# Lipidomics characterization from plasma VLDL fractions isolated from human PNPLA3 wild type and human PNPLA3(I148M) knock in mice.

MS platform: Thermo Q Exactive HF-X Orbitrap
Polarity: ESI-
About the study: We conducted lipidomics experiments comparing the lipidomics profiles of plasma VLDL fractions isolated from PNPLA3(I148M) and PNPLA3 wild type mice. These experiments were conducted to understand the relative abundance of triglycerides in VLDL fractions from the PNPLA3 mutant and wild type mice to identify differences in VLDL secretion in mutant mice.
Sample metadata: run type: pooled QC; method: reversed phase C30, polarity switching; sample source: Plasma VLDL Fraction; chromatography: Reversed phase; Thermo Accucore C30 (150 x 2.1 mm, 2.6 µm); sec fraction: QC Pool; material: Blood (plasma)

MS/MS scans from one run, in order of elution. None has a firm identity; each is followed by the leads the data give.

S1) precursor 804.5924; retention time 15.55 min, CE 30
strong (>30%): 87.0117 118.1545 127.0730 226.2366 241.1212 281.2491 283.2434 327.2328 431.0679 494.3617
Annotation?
Tentatively the lipid PE O-42:6 (C47H84NO7P, [M-H]-). Estimated probability 0.57.

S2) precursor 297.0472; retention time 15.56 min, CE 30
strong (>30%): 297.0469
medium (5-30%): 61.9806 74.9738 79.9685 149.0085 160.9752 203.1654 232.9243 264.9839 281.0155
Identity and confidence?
Reads as inorganic or metal-containing ion. Estimated probability 0.65. The spectrum may be mixed.

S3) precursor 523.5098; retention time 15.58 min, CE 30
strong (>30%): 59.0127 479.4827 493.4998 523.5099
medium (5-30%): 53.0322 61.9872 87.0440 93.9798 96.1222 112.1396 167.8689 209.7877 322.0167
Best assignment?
Ion formula C34H67O3-; adduct and structure open.

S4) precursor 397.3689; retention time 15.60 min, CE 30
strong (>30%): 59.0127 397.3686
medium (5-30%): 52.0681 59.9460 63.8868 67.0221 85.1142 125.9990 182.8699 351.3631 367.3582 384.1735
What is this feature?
Ion formula C25H49O3-; adduct and structure open.

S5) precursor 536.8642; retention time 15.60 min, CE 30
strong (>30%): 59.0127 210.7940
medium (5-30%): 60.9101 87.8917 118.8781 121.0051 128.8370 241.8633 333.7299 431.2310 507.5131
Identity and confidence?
Reads as inorganic or metal-containing ion. Estimated probability 0.65.

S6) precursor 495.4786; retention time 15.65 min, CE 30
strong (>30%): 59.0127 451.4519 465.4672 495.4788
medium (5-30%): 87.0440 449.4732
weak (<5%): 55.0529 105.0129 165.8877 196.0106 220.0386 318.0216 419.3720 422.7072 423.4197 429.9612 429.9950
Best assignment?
Ion formula C32H63O3-; adduct and structure open. Estimated probability 0.99.

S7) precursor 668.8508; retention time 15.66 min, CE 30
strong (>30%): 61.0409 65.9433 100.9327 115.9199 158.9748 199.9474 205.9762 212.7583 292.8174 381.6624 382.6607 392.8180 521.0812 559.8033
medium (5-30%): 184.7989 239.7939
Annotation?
Reads as inorganic or metal-containing ion. Estimated probability 0.65.

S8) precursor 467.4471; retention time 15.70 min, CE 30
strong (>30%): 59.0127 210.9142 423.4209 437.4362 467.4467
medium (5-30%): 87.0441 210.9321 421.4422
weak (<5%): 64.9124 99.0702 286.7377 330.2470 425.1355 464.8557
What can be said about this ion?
Ion formula C30H59O3-; adduct and structure open.

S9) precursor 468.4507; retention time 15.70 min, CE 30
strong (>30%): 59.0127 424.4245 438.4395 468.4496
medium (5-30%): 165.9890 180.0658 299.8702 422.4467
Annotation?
Ion formula C30H59O3-; adduct and structure open. The selected precursor is its M+1 isotope peak. The spectrum may be mixed.

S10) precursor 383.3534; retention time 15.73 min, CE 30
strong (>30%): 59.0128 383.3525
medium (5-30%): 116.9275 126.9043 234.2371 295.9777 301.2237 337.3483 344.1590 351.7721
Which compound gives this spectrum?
Ion formula probably C24H47O3-.

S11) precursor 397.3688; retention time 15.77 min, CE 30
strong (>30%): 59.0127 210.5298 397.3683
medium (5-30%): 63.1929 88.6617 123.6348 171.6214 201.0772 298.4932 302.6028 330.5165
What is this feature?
Ion formula C25H49O3-; adduct and structure open. This scan alone may not settle the call.

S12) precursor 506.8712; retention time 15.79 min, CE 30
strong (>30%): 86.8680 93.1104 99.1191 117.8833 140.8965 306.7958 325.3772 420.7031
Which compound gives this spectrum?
Reads as inorganic or metal-containing ion. Estimated probability 0.65. The spectrum may be mixed.

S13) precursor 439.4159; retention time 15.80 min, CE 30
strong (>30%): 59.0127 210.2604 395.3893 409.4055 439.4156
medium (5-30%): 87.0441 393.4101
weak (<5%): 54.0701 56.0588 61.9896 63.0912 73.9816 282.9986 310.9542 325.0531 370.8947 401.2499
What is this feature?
Ion formula probably C28H55O3-. The call may need more than this one scan.

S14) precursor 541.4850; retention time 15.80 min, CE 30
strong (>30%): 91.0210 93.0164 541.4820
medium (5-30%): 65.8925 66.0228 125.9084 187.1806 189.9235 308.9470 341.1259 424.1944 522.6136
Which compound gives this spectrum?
Ion formula C33H65O5-; adduct and structure open. This ion alone may not settle the call. Much of the strong signal is not assigned to this ion.

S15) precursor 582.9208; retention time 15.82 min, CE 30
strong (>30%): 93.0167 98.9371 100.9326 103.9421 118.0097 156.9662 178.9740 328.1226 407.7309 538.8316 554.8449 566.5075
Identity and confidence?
Reads as inorganic or metal-containing ion. Estimated probability 0.65.

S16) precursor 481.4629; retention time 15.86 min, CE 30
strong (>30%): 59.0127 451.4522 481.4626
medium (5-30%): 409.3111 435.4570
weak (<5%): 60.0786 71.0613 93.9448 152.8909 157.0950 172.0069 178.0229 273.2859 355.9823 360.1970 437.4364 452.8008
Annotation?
Ion formula C31H61O3-; adduct and structure open.

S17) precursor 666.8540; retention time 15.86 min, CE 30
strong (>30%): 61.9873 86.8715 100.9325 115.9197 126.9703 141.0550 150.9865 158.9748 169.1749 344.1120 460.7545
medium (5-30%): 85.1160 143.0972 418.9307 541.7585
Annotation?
Reads as inorganic or metal-containing ion. Estimated probability 0.65.

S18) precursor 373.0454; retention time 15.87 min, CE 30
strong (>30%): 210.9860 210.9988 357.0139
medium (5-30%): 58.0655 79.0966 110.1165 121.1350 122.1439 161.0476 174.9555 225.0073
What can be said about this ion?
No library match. Formula candidates: C14H18N2O4PS2-, score 0.14.

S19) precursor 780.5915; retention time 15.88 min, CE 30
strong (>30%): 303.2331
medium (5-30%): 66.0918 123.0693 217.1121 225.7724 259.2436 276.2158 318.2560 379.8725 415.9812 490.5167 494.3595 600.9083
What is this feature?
Ion C45H83NO7P-, likely [M-H]- of C45H84NO7P; structure open. Class: Glycerophospholipids. Estimated probability 0.74.

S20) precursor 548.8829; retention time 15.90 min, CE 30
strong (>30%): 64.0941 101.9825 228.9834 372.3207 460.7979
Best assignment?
Reads as inorganic or metal-containing ion. Estimated probability 0.65.

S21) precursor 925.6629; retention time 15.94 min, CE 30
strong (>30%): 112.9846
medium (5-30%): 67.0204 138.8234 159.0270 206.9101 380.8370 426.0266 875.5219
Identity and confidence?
Ion formula probably C49H95N2NaO10P-. This ion alone may not settle the call. Estimated probability 0.79.

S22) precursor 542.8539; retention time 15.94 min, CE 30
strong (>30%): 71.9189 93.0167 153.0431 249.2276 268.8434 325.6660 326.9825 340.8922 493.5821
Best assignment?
Reads as inorganic or metal-containing ion. Estimated probability 0.65. The spectrum may be mixed.

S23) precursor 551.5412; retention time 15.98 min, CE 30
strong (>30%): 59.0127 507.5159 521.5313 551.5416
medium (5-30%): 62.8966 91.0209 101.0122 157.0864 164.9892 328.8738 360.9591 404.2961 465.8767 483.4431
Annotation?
Ion formula C36H71O3-; adduct and structure open.

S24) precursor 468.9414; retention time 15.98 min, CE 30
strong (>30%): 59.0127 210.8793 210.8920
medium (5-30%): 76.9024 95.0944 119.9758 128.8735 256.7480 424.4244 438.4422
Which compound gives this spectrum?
Reads as inorganic or metal-containing ion. Estimated probability 0.65.

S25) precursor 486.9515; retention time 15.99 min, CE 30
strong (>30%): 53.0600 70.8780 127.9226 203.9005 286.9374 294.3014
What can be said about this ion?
Reads as inorganic or metal-containing ion. Estimated probability 0.65.
